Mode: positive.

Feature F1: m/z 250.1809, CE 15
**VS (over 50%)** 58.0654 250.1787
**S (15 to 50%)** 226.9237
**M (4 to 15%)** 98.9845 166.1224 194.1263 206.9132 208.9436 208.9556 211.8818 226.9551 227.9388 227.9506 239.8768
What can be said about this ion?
Ranked ion formulas (unconfirmed): C15H24NO2+ (score 0.18, explains 26%). Low-mass fragments fit 166.1224 C10H16NO+, 58.0654 C3H8N+.

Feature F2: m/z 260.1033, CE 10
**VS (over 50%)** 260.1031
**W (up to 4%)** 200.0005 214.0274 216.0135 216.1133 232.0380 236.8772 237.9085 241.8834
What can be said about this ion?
The ion is C13H14N3O3+. This scan alone may not settle the call.

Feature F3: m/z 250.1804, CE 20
**VS (over 50%)** 58.0653 [C3H8N+ (C12H16O2 lost)]
**S (15 to 50%)** 222.0185 226.9237 229.8921 250.1791 [precursor]
**M (4 to 15%)** 178.2248 192.0077 194.1253 203.9378 226.9543 226.9661 227.9258 227.9382 244.9277
Annotation?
[M+H]+ of C15H23NO2; best candidate, uncertain: N,O-Desmethyltramadol, CN(C)CC1CCCCC1(O)c1cccc(O)c1.
Structure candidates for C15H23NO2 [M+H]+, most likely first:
N,O-Desmethyltramadol, CN(C)CC1CCCCC1(O)c1cccc(O)c1, p=0.55
other, p=0.45

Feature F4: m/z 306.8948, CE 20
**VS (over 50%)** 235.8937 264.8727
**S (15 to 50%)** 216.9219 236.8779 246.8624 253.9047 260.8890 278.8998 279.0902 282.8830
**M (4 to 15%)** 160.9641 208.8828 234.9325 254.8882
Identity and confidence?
Precursor loses CO to 278.8998, CH2O2 to 260.8890.

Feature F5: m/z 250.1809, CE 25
**VS (over 50%)** 58.0654 [C3H8N+ (C12H16O2 lost)]
**M (4 to 15%)** 84.9598 185.9280 194.1259 194.9111 203.9392 208.9440 208.9558 211.8819 226.9241 226.9541 227.9264 229.8921 250.1799 [precursor]
Which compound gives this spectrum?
[M+H]+ of C15H23NO2; best candidate, uncertain: N,O-Desmethyltramadol, CN(C)CC1CCCCC1(O)c1cccc(O)c1. This scan alone may not settle the call.
Structure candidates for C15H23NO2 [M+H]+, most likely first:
N,O-Desmethyltramadol, CN(C)CC1CCCCC1(O)c1cccc(O)c1, p=0.54
COc1cccc(C2(O)CCCC2CN(C)C)c1, p=0.05
other, p=0.41

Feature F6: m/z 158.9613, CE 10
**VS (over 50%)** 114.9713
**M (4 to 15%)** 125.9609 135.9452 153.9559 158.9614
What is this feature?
Reads as inorganic or metal-containing ion.

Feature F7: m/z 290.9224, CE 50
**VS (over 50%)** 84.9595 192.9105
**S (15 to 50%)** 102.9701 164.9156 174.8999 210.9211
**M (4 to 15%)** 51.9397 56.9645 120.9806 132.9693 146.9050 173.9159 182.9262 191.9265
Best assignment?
Reads as inorganic or metal-containing ion.

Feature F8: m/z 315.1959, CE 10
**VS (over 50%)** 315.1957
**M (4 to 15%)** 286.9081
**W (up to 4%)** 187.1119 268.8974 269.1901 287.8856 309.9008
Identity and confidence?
Ion formula probably C20H27O3+.

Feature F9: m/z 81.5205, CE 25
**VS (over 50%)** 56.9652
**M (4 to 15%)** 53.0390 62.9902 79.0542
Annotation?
No confident match or formula.

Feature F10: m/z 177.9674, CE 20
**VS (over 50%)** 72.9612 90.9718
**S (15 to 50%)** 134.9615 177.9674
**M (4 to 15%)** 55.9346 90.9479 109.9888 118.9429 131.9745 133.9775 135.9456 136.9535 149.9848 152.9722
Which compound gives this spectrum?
Reads as inorganic or metal-containing ion.

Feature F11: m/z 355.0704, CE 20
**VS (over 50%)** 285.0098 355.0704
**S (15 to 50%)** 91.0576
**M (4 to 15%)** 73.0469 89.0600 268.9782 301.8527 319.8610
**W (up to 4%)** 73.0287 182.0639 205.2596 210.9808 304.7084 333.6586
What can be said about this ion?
Low-mass fragments fit 89.0600 C4H9O2+, 73.0287 C3H5O2+.

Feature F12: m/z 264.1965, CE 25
**VS (over 50%)** 58.0654 [C3H8N+]
**S (15 to 50%)** 264.1965 [precursor]
**M (4 to 15%)** 84.9598 117.9588 169.9331 178.2268 208.8834 221.9736 222.9000 237.0288 238.8932 240.8786 240.9109 256.9030
Annotation?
Ion C16H26NO2+, likely [M+H]+ of C16H25NO2; structure open. This scan alone may not settle the call.
Structure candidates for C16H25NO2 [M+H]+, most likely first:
Tramadol, COc1cccc(C2(O)CCCCC2CN(C)C)c1, p=0.39
Desvenlafaxine, CN(C)CC(c1ccc(O)cc1)C1(O)CCCCC1, p=0.10
CC1CCCC(CN(C)C)C1(O)c1cccc(O)c1, p=0.04
CC1CCC(CN(C)C)C(O)(c2cccc(O)c2)C1, p=0.03
other, p=0.44

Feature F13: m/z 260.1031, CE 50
**VS (over 50%)** 95.0605 [C5H7N2+ (C8H7NO3 lost)] 96.0684 109.0762 [C6H9N2+ (C7H5NO3 lost)]
**S (15 to 50%)** 108.0443 [C6H6NO+ (C7H8N2O2 lost)] 118.0652 [C8H8N+ (C5H6N2O3 lost)] 121.0758 [C7H9N2+ (C6H5NO3 lost)] 130.0651 [C9H8N+ (C4H6N2O3 lost)] 132.0681 [C8H8N2+•] 147.0916 [C9H11N2+ (C4H3NO3 lost)] 172.0056 172.0866 [C10H10N3+ (C3H4O3 lost)]
**M (4 to 15%)** 80.0494 [C5H6N+ (C8H8N2O3 lost)] 107.0603 [C6H7N2+ (C7H7NO3 lost)] 188.1179 [C11H14N3+ (C2O3 lost)]
Identity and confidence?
Ion C13H14N3O3+, likely [M+H]+ of C13H13N3O3; structure open.

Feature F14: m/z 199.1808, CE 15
**VS (over 50%)** 74.0967 [C4H12N+ (C7H11NO lost)] 199.1807 [precursor]
**S (15 to 50%)** 100.0760 [C5H10NO+ (C6H13N lost)]
**M (4 to 15%)** 114.9718 158.9617 181.0973
**W (up to 4%)** 181.0723
Best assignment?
Ion formula probably C11H23N2O+. The call may need more than this one scan.
Structure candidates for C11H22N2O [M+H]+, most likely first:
3-cyclohexyl-1,1-diethylurea, CCN(CC)C(=O)NC1CCCCC1, p=0.16
other, p=0.84

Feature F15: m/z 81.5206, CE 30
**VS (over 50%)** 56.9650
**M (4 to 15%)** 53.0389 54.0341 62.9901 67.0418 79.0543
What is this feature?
Unassigned.

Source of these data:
Source given for the study: Homo sapiens
Data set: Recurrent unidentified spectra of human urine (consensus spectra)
